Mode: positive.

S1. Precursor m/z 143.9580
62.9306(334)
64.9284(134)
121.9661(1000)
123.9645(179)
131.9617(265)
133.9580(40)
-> Reads as inorganic or metal-containing ion. Elutes at 11.9 min.

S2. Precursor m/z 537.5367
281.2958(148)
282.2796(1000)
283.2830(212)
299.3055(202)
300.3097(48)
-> [M+H]+ of C34H68N2O2; a weak lead is N-[2-(hexadecanoylamino)ethyl]hexadecanamide, CCCCCCCCCCCCCCCC(=O)NCCNC(=O)CCCCCCCCCCCCCCC or something close to it. Elutes at 12.0 min.
Chance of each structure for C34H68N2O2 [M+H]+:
  68% N-[2-(hexadecanoylamino)ethyl]hexadecanamide, CCCCCCCCCCCCCCCC(=O)NCCNC(=O)CCCCCCCCCCCCCCC
  32% other
Peak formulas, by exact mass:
  281.2958 C18H37N2+
  282.2796 C18H36NO+
  299.3055 C18H39N2O+

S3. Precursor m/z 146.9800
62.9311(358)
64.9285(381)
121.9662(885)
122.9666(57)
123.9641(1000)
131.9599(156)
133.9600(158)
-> Reads as inorganic or metal-containing ion. Elutes at 12.0 min.

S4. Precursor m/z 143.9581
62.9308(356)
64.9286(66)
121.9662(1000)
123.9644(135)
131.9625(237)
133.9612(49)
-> Reads as inorganic or metal-containing ion. Elutes at 12.4 min.

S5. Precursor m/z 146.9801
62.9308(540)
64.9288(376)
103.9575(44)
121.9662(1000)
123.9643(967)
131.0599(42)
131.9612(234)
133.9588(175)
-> Reads as inorganic or metal-containing ion. Elutes at 12.5 min.

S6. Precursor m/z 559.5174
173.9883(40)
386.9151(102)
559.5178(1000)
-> Reads as inorganic or metal-containing ion. A better scan would help confirm this. Elutes at 12.5 min.

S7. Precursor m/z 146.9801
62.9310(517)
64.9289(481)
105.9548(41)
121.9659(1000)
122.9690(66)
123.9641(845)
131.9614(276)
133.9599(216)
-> Reads as inorganic or metal-containing ion. Elutes at 13.1 min.

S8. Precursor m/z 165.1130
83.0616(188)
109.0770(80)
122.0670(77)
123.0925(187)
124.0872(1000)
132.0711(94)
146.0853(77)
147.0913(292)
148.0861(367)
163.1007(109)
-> The ion is C8H13N4+. A better scan would help confirm this. Elutes at 13.1 min.
Peak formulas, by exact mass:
  123.0925 C7H11N2+
  124.0872 C6H10N3+
  148.0861 C8H10N3+

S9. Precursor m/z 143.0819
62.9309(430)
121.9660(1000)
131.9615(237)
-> Ion formula probably C6H11N2O2+. Much of the strong signal is not assigned to this ion. Elutes at 13.1 min.

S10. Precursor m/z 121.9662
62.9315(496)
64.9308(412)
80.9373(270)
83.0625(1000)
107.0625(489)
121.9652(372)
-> Reads as inorganic or metal-containing ion. A better scan would help confirm this. Elutes at 13.1 min.

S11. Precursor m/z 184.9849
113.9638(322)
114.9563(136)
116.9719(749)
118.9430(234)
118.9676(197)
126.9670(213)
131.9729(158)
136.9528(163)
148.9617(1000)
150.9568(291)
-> Reads as inorganic or metal-containing ion. Elutes at 13.3 min.

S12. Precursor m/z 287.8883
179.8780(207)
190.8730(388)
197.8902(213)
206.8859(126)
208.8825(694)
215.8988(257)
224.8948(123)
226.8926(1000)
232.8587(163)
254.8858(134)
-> Reads as inorganic or metal-containing ion. Elutes at 13.4 min.

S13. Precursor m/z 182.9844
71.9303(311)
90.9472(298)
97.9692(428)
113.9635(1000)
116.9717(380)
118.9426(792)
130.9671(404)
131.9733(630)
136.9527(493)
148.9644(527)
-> Reads as inorganic or metal-containing ion. Elutes at 13.4 min.

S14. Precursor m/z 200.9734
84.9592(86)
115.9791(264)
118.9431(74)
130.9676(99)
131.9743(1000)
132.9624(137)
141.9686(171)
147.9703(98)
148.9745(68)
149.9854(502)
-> Reads as inorganic or metal-containing ion. Elutes at 13.4 min.

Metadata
Source given for the study: food metagenome
Instrument: maXis
Preparation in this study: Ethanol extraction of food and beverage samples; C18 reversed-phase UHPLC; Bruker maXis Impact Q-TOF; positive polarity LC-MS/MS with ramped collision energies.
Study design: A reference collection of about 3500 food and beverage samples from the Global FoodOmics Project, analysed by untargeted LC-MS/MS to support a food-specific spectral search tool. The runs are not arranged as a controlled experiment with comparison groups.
Material: food and beverage
Extract: ethanol
Method: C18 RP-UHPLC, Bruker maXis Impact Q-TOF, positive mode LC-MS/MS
Dataset: Global Foodomics dataset 3500
